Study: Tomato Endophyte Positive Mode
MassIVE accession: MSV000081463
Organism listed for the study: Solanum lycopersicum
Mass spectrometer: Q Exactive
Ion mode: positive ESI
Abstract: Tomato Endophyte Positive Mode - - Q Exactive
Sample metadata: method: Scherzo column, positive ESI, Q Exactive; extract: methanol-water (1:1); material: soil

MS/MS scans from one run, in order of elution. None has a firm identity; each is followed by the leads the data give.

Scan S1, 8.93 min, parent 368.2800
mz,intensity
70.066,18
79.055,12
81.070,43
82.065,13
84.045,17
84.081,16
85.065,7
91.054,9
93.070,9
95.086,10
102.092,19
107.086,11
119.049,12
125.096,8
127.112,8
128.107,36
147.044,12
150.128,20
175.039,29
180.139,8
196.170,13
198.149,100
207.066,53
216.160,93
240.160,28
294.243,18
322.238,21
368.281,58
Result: Neutral losses: C2H6O to 322.238. Best ion formula, uncertain: C21H38NO4+. (p = 0.78)

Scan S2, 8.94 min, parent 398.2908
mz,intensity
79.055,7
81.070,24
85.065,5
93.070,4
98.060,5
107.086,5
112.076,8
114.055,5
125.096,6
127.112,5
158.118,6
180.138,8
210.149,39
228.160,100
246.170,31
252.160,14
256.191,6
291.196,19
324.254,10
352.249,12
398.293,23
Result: Neutral losses: C2H6O to 352.249. Best ion formula, uncertain: C22H40NO5+. (p = 0.59)

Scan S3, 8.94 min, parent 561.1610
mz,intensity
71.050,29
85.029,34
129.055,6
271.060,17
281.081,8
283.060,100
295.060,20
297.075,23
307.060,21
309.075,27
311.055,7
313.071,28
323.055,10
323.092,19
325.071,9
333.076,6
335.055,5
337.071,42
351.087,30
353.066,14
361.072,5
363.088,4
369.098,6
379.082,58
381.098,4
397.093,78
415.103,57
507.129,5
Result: Neutral losses: C6H10O4 to 415.103. Likely cassiaoccidentalin A, CC1OC(c2c(O)cc3oc(-c4ccc(O)cc4)cc(=O)c3c2O)C(OC2OC(C)C(O)C(O)C2O)C(=O)C1O or a close isomer (C27H28O13, [M+H]+). Class: Flavonoids. (p = 0.90).
Structure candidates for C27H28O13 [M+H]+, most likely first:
- cassiaoccidentalin A, CC1OC(c2c(O)cc3oc(-c4ccc(O)cc4)cc(=O)c3c2O)C(OC2OC(C)C(O)C(O)C2O)C(=O)C1O, p=16%
- CC1OC(c2c(O)cc(O)c3c(=O)cc(-c4ccc(O)cc4)oc23)C(OC2OC(C)C(O)C(O)C2O)C(=O)C1O, p=4%
- other, p=80%

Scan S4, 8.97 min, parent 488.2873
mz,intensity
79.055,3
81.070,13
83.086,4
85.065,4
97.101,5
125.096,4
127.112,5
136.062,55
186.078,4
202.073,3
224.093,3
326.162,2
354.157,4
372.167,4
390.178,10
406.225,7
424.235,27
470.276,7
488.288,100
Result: Neutral losses: H2O to 470.276. Best ion formula, uncertain: C25H38N5O5+. A better scan would help confirm this. (p = 0.80)

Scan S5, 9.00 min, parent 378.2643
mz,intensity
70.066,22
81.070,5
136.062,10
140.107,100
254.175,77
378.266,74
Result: Best ion formula, uncertain: C22H36NO4+. (p = 0.73)

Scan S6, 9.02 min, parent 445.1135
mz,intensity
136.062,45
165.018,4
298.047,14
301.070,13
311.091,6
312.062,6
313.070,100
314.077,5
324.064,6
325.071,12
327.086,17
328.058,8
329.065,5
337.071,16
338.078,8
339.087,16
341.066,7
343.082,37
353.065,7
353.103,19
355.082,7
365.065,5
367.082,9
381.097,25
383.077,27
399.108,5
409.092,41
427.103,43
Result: Neutral losses: H2O to 427.103, 2 H2O to 409.092, CH2O2 + H2O to 381.097, C5H8O4 to 313.070. Likely formula C22H20O10 ([M+H]+, ion C22H21O10+). (p = 0.74)

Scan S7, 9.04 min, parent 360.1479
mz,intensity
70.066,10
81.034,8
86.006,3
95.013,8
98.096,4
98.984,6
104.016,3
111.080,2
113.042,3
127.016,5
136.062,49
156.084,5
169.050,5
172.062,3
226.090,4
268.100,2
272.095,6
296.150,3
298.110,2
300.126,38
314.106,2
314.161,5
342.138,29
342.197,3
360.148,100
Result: Neutral losses: H2O to 342.138, C2H4O2 to 300.126. Small ions: 136.062 C5H6N5+, 98.096 C6H12N+, 95.013 C5H3O2+, 81.034 C5H5O+, 70.066 C4H8N+. No formula scored well. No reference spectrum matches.

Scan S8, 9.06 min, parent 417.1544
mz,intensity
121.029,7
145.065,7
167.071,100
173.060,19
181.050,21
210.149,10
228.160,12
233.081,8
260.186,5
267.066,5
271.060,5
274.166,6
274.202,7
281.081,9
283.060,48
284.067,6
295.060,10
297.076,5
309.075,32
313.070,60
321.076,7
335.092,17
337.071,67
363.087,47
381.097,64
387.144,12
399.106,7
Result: Neutral losses: CH2O to 387.144. Likely formula C22H24O8 ([M+H]+, ion C22H25O8+). (p = 0.85)

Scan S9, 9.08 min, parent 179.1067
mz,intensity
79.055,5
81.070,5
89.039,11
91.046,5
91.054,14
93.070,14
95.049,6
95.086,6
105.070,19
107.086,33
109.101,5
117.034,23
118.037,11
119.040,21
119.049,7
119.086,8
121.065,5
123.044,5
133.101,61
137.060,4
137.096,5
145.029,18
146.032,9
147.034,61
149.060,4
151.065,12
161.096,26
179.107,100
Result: Neutral losses: H2O to 161.096, CH2O2 to 133.101, C2H4O2 to 119.086. Ion formula C11H15O2+; adduct and structure open. (p = 1.00).
Structure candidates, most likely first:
- Loliolide, CC1(C)CC(O)CC2(C)OC(=O)C=C12 as [M+H-H2O]+, p=10%
- CC12CCC(=O)C=C1CCCC2=O as [M+H]+, p=9%
- 4,7a-dimethyl-2,3,6,7-tetrahydroindene-1,5-dione, CC1=C2CCC(=O)C2(C)CCC1=O as [M+H]+, p=6%
- other, p=75%

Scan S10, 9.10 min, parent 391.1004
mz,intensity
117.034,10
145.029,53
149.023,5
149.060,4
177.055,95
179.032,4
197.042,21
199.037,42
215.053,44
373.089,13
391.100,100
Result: Neutral losses: H2O to 373.089. Likely 3-O-Feruloylquinic acid, COc1cc(C=CC(=O)OC2CC(O)(C(=O)O)CC(O)C2O)ccc1O (C17H20O9, [M+Na]+). (p = 0.71).
Structure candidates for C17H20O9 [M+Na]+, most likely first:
- 3-O-Feruloylquinic acid, COc1cc(C=CC(=O)OC2CC(O)(C(=O)O)CC(O)C2O)ccc1O, p=71%
- 4-Feruloylquinic acid, COc1cc(C=CC(=O)OC2C(O)CC(O)(C(=O)O)CC2O)ccc1O, p=9%
- other, p=20%

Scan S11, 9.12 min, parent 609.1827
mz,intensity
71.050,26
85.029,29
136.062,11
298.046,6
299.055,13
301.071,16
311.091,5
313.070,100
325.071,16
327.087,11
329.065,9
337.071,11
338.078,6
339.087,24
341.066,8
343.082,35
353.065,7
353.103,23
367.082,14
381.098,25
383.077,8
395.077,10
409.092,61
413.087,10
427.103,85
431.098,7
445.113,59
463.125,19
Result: Neutral losses: C6H10O4 to 463.125. [M+H]+ of C28H32O15; a weak lead is COc1cc2oc(-c3ccc(O)c(O)c3)cc(=O)c2c(O)c1C1OC(CO)C(O)C(O)C1OC1OC(C)C(O)C(O)C1O or something close to it. Class: Flavonoids. (p = 0.51)

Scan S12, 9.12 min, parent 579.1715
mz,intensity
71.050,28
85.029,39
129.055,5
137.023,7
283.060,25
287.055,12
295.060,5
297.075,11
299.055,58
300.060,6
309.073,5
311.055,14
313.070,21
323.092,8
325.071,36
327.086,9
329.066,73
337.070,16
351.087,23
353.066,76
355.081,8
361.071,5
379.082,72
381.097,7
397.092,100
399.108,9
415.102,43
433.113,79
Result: Neutral losses: C6H10O4 to 433.113. [M+H]+ of C27H30O14; a weak lead is CC1OC(OC2C(c3c(O)cc4oc(-c5ccc(O)c(O)c5)cc(=O)c4c3O)OC(C)C(O)C2O)C(O)C(O)C1O or something close to it. Class: Flavonoids. (p = 0.51).
Structure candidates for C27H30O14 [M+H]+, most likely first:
- CC1OC(OC2C(c3c(O)cc4oc(-c5ccc(O)c(O)c5)cc(=O)c4c3O)OC(C)C(O)C2O)C(O)C(O)C1O, p=24%
- other, p=76%

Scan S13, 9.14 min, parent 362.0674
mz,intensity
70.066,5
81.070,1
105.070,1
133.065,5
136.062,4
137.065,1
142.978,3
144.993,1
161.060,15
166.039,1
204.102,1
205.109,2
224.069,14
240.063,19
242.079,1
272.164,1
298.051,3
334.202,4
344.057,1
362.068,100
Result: Neutral losses: CH2O2 + H2O to 298.051. Small ions: 136.062 C5H6N5+, 70.066 C4H8N+. Candidate ion formulas, none certain: C15H17NNaO6S+, score 0.23. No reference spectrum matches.

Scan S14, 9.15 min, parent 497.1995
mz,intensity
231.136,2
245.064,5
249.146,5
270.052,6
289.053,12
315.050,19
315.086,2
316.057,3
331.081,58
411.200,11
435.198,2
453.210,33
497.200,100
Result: Neutral losses: CO2 to 453.210, C3H2O3 to 411.200. Best ion formula, uncertain: C22H34NaO11+.

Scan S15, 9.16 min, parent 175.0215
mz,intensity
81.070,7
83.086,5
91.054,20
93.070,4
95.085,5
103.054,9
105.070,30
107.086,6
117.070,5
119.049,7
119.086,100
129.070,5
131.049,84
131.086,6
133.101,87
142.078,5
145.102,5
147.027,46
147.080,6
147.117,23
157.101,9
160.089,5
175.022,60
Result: Neutral losses: CO to 147.027. Small ions: 103.054 C8H7+. No formula scored well. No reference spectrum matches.

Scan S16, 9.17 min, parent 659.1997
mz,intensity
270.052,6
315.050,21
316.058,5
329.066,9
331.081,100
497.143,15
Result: Candidate ion formulas, none certain: C32H35O15+, score 0.34. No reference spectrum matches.

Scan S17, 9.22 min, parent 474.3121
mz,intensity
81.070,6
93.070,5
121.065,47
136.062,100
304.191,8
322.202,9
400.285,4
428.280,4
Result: Small ions: 136.062 C5H6N5+, 121.065 C8H9O+, 81.070 C6H9+. No formula scored well. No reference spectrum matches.

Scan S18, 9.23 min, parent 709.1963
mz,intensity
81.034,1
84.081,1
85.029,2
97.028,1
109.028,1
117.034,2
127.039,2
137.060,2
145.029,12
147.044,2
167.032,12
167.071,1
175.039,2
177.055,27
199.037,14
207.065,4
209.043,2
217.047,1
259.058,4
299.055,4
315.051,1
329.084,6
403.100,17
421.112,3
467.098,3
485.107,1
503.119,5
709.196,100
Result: [M+Na]+ of C30H38O18; a weak lead is COc1cc(C=CC(=O)OC2C(O)C(CO)OC2(COC(C)=O)OC2OC(COC(C)=O)C(O)C(OC(C)=O)C2OC(C)=O)ccc1O or something close to it. (p = 0.50)

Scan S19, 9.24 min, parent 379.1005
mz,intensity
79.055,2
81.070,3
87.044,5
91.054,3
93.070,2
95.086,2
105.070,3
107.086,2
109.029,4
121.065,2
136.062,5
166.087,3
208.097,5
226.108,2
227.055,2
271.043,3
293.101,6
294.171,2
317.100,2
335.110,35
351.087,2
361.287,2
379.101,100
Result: Neutral losses: CO2 to 335.110, C3H2O3 to 293.101. Likely formula C16H20O9 ([M+Na]+, ion C16H20NaO9+). A better scan would help confirm this. (p = 0.76).
Structure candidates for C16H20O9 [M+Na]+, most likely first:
- O=C(O)CC(=O)OCC1OC(OCc2ccccc2)C(O)C(O)C1O, p=35%
- other, p=65%
